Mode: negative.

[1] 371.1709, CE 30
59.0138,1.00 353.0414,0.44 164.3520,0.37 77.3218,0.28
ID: Ion formula probably C18H27O8-. The spectrum may be mixed. RT = 4.5 min

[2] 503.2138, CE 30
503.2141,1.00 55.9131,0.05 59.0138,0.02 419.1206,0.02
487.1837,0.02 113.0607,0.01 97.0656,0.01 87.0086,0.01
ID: Unassigned. RT = 4.5 min

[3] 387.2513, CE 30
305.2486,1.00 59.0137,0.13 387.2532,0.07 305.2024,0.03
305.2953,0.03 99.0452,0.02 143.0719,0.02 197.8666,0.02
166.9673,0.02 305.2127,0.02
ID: Ion formula probably C24H35O4-. Confidence 0.71. RT = 4.5 min

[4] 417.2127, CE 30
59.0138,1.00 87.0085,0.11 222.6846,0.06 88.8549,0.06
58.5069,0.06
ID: Ion formula C20H33O9-; adduct and structure open. Confidence 0.97. The spectrum may be mixed. RT = 4.5 min

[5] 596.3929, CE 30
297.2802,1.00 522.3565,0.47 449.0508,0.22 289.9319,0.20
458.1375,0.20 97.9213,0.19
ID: Ion formula probably C29H59NO9P-. Confidence 0.59. RT = 4.5 min

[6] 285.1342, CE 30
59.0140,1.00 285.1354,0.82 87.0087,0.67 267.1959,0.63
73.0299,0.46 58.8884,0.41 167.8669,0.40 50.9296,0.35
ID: Ion formula probably C14H21O6-. This scan alone may not settle the call. Confidence 0.88. The spectrum may be mixed. RT = 4.5 min

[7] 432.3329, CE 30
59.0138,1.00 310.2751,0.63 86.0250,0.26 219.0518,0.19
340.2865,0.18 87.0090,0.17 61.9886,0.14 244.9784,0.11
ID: Ion formula probably C23H46NO6-. This scan alone may not settle the call. Confidence 0.71. RT = 4.5 min

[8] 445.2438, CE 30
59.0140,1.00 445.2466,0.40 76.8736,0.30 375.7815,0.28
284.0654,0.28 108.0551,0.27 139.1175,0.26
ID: Ion formula probably C22H37O9-. This scan alone may not settle the call. The spectrum may be mixed. RT = 4.5 min

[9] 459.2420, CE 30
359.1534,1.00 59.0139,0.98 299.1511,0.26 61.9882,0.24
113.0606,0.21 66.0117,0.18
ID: No confident match or formula. The spectrum may be mixed. RT = 4.5 min

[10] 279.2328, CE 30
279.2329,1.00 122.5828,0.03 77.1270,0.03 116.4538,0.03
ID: Ion formula C18H31O2-; adduct and structure open. This scan alone may not settle the call. RT = 4.5 min

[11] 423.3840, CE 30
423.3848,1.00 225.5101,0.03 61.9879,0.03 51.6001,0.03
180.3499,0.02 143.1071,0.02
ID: Ion formula probably C27H51O3-. This scan alone may not settle the call. RT = 4.5 min

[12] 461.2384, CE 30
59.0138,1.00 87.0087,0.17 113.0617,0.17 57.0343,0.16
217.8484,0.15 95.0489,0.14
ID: Ion formula probably C22H37O10-. Confidence 0.71. The spectrum may be mixed. RT = 4.5 min

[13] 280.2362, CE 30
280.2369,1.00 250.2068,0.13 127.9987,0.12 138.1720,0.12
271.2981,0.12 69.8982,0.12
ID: Ion formula probably C18H31O2-. What was isolated is the M+1 isotope of that ion. RT = 4.5 min

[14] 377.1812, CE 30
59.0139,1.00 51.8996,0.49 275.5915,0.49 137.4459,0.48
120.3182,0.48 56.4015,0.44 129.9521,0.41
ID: Ion formula probably C17H29O9-. Much of the strong signal is not assigned to this ion. RT = 4.5 min

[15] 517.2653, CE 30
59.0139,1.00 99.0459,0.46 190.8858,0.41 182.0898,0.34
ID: Ion formula probably C25H41O11-. Confidence 0.63. The spectrum may be mixed. RT = 4.5 min

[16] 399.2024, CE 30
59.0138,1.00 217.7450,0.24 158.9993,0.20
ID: Ion formula probably C20H31O8-. Confidence 0.51. The spectrum may be mixed. RT = 4.5 min

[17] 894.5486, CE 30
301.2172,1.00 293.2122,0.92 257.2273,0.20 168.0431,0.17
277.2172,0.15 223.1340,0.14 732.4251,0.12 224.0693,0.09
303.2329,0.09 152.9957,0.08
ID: Tentatively CCCCCC=CCC=CCC=CC=CC(O)CCCC(=O)OC(COC(=O)CCCCCCCCc1oc(CCC)c(C)c1C)COP(=O)([O-])OCC[N+](C)(C)C or a related isomer (C46H78NO10P, [M+CH3COO]-). Class: Glycerophospholipids. Confidence 0.52. RT = 4.5 min

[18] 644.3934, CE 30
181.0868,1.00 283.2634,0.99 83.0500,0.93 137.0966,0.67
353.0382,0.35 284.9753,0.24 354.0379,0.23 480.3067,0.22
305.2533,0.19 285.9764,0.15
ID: A weak lead: PE 28:3;O, C33H60NO9P, [M-H]-. Confidence 0.75. RT = 4.5 min

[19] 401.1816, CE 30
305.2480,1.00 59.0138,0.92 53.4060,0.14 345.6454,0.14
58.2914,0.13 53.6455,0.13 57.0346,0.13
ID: Ion formula probably C19H29O9-. This scan alone may not settle the call. Much of the strong signal is not assigned to this ion. The spectrum may be mixed. RT = 4.5 min

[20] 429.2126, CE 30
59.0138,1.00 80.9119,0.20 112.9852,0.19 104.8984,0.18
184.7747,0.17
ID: Ion formula C21H33O9-; adduct and structure open. This scan alone may not settle the call. Confidence 0.97. The spectrum may be mixed. RT = 4.5 min

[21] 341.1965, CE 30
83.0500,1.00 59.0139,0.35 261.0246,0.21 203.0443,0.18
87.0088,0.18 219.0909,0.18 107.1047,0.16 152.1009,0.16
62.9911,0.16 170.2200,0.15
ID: No annotation. The spectrum may be mixed. RT = 4.5 min

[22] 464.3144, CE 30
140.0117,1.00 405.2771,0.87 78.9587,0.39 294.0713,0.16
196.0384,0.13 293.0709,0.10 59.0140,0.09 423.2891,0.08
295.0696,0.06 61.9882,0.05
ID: Ion formula probably C23H47NO6P-. Class: Glycerophospholipids. Confidence 0.88. RT = 4.5 min

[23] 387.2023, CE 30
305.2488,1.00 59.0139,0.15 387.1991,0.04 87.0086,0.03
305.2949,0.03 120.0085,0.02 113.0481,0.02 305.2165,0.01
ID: Ion formula probably C19H31O8-. This scan alone may not settle the call. Much of the strong signal is not assigned to this ion. The spectrum may be mixed. RT = 4.5 min

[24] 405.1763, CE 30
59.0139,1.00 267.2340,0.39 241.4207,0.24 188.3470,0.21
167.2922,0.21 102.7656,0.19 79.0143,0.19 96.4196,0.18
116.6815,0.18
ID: Ion formula probably C18H29O10-. Much of the strong signal is not assigned to this ion. RT = 4.5 min

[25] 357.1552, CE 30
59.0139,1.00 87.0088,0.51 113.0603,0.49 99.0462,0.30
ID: Ion formula probably C17H25O8-. Confidence 0.87. The spectrum may be mixed. RT = 4.5 min

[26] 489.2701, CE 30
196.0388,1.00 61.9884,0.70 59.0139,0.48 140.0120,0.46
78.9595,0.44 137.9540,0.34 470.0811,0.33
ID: Ion formula probably C24H41O10-. This scan alone may not settle the call. The spectrum may be mixed. RT = 4.6 min

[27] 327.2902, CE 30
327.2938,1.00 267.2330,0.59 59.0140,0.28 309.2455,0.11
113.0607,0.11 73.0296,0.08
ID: Formula candidates: C20H39O3-, score 0.92. Top candidate: [M-H]- of C20H40O3. The spectrum may be mixed. RT = 4.6 min

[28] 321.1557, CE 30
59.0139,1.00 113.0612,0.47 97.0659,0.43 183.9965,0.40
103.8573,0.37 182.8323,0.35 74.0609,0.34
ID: Ion formula probably C14H25O8-. This scan alone may not settle the call. Confidence 0.90. RT = 4.6 min

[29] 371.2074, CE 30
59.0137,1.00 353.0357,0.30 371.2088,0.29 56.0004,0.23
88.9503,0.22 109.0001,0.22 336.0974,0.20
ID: Ion formula C19H31O7-; adduct and structure open. This scan alone may not settle the call. The spectrum may be mixed. RT = 4.6 min

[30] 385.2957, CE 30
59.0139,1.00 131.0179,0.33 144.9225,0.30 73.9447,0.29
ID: Ion formula probably C22H41O5-. Confidence 0.64. The spectrum may be mixed. RT = 4.6 min

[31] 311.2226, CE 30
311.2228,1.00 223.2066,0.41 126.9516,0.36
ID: Ion formula probably C18H31O4-. This scan alone may not settle the call. Confidence 0.88. The spectrum may be mixed. RT = 4.6 min

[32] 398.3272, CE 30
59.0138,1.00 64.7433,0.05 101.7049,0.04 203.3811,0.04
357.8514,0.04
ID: Ion formula probably C23H44NO4-. This scan alone may not settle the call. Confidence 0.90. RT = 4.6 min

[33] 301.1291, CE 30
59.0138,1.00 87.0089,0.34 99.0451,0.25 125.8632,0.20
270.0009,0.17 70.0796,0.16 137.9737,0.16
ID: Ion formula probably C14H21O7-. Confidence 0.87. The spectrum may be mixed. RT = 4.6 min

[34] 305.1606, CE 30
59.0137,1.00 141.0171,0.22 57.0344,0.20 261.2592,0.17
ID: Ion formula probably C14H25O7-. Confidence 0.71. The spectrum may be mixed. RT = 4.6 min

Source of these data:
Organism: Caenorhabditis elegans
Acquired on: Thermo Orbitrap ID-X Tribrid
Genotype: wild type
Time: day 1 adult
Medium: NGM plates with OP50, 51 mM NaCl
Method: negative mode lipidomics, C18
Material: whole worms (day 1 adults)
Sample metadata: sample source: C.Elegans tissue
Title: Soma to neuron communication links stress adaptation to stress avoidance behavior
